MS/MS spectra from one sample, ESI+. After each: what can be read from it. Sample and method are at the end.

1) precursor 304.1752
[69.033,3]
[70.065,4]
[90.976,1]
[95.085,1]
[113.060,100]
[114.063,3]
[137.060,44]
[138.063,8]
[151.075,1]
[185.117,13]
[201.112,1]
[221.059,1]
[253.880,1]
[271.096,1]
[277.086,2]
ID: Likely C=C(C)C(=O)OCCOCCOCCOC(=O)C(=C)C (C14H22O6, [M+NH4]+). Likely class: Carboxylic acids and derivatives. Elutes at 1.9 min.
Fragment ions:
- 113.060 C6H9O2+ (piece *CCOC(=O)C(=C)C)
- 137.060 C8H9O2+
- 185.117 C10H17O3+
Candidates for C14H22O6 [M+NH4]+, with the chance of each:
- 76% C=C(C)C(=O)OCCOCCOCCOC(=O)C(=C)C
- 24% something else

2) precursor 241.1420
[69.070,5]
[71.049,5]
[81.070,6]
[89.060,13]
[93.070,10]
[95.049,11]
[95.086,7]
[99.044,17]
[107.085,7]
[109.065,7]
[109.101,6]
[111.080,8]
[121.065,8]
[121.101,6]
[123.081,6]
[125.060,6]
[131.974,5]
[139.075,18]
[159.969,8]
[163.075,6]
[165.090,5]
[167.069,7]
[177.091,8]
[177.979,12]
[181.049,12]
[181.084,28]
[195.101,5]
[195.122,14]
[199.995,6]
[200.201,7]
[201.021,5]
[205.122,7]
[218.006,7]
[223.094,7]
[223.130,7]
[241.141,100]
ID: Losses from the precursor: 2 H2O to 205.122, C2H6O to 195.101, C5H8O4 to 109.101, C6H10O4 to 95.086. By mass alone: 139.075 C8H11O2+, 125.060 C7H9O2+, 123.081 C8H11O+, 121.101 C9H13+, 121.065 C8H9O+, 111.080 C7H11O+, 109.101 C8H13+, 109.065 C7H9O+, 107.085 C8H11+, 99.044 C5H7O2+, 95.086 C7H11+, 95.049 C6H7O+, 93.070 C7H9+, 89.060 C4H9O2+, 81.070 C6H9+, 71.049 C4H7O+, 69.070 C5H9+. Often a marker: 89.060 (polyethylene glycol unit); isomers are possible. Elutes at 1.9 min.

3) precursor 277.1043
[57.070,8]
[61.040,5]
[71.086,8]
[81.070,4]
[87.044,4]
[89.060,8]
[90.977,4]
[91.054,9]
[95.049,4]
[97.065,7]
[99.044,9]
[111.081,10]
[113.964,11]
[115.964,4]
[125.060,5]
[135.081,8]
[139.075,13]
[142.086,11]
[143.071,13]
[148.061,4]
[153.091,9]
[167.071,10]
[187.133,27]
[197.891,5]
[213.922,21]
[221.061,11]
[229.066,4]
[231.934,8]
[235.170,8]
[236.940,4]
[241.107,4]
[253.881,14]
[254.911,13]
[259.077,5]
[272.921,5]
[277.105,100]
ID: Ion formula probably C13H18NaO5+. This scan alone may not settle the call. Elutes at 1.9 min.

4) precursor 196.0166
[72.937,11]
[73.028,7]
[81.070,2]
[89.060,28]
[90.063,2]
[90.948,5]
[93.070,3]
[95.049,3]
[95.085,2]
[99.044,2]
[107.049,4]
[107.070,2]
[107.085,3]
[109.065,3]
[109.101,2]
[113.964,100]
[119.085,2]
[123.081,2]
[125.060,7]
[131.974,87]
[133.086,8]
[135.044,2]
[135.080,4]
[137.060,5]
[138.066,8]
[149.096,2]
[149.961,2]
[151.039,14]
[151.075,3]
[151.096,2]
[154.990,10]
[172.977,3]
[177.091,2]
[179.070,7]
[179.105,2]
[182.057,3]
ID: Reads as iron adduct ion (FeC6H10N3O+). Elutes at 1.9 min.

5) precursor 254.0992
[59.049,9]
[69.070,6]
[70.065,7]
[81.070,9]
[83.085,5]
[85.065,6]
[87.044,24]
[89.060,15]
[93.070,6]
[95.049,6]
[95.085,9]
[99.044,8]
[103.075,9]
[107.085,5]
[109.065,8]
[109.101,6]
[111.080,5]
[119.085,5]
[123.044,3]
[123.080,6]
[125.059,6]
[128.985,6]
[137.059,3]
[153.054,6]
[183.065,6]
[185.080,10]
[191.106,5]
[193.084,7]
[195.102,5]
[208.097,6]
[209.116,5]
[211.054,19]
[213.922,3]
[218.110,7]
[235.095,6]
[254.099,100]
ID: Likely Suberyl glycine, O=C(O)CCCCCCC(=O)NCC(=O)O (C10H17NO5, [M+Na]+). Likely class: Carboxylic acids and derivatives. This ion alone may not settle the call. Elutes at 2.0 min.
Fragment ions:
- 59.049 C3H7O+
- 69.070 C5H9+
- 70.065 C4H8N+
- 81.070 C6H9+
- 83.085 C6H11+
- 85.065 C5H9O+
- 87.044 C4H7O2+ (piece *CCCC(=O)O)
- 89.060 C4H9O2+ (piece *CCCC(=O)O)
- 93.070 C7H9+
- 95.049 C6H7O+
- 95.085 C7H11+
- 99.044 C5H7O2+
- 103.075 C5H11O2+ (piece *CCCCC(=O)O)
- 107.085 C8H11+
- 109.065 C7H9O+
- 109.101 C8H13+
- 111.080 C7H11O+
- 119.085 C9H11+
- 123.044 C7H7O2+
- 123.080 C8H11O+
- 125.059 C7H9O2+
- 137.059 C8H9O2+
- 153.054 C8H9O3+
- 183.065 C9H11O4+ (loss of CH6NNaO)
- 185.080 C9H13O4+ (loss of CH4NNaO)
- 193.084 C9H14NaO3+ (loss of CH3NO2)
- 254.099 precursor

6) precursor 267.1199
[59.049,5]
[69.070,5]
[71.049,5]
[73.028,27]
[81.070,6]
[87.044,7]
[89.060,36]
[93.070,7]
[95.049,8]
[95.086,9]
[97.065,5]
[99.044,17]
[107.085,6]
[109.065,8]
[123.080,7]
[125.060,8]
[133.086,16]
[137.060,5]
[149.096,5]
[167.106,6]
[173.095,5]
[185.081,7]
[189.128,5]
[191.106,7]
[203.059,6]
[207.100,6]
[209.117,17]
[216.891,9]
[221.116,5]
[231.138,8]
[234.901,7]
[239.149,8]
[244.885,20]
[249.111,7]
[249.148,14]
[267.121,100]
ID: Ion C12H20NaO5+, likely [M+Na]+ of C12H20O5; structure open. This scan alone may not settle the call. Elutes at 2.0 min.
Fragment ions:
- 59.049 C3H7O+
- 69.070 C5H9+
- 71.049 C4H7O+
- 73.028 C3H5O2+
- 81.070 C6H9+
- 87.044 C4H7O2+
- 89.060 C4H9O2+
- 93.070 C7H9+
- 95.049 C6H7O+
- 95.086 C7H11+
- 97.065 C6H9O+
- 99.044 C5H7O2+
- 107.085 C8H11+
- 109.065 C7H9O+
- 123.080 C8H11O+
- 125.060 C7H9O2+
- 133.086 C6H13O3+
- 137.060 C8H9O2+
- 149.096 C10H13O+
- 167.106 C10H15O2+
- 173.095 C12H13O+ (loss of H7NaO4)
- 185.081 C9H13O4+ (loss of C3H7NaO)
- 191.106 C12H15O2+ (loss of H5NaO3)
- 209.117 C12H17O3+ (loss of H3NaO2)
- 267.121 precursor

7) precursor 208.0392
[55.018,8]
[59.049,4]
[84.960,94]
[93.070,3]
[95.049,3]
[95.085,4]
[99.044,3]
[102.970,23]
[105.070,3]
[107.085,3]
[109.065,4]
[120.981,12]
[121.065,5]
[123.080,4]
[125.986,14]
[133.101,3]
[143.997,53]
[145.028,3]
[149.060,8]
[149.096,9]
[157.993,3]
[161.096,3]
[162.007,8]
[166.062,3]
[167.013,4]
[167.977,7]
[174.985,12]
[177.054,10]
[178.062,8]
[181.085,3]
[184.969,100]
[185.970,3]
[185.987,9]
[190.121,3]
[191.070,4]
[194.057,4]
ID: By mass alone: 55.018 C3H3O+. Elutes at 2.0 min.

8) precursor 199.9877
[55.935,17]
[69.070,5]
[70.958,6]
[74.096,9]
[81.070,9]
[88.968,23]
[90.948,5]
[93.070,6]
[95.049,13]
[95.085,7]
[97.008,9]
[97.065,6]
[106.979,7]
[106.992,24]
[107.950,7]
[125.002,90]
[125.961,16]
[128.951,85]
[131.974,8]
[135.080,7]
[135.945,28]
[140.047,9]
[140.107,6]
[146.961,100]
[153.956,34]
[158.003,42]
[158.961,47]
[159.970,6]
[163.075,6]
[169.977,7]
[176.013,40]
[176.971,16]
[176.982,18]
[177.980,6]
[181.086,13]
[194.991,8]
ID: Reads as iron adduct ion (FeC5H8N2O3+). Elutes at 2.0 min.

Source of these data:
Source given for the study: built environment
Instrument: Q Exactive
Study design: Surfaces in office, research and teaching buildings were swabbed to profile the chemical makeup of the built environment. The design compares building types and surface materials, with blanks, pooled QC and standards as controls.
Setting: research building
Method: C18 positive ESI Q Exactive Plus
Extract: 50% ethanol
Material: metal surface swab
Surface location: stair_handrail
Dataset: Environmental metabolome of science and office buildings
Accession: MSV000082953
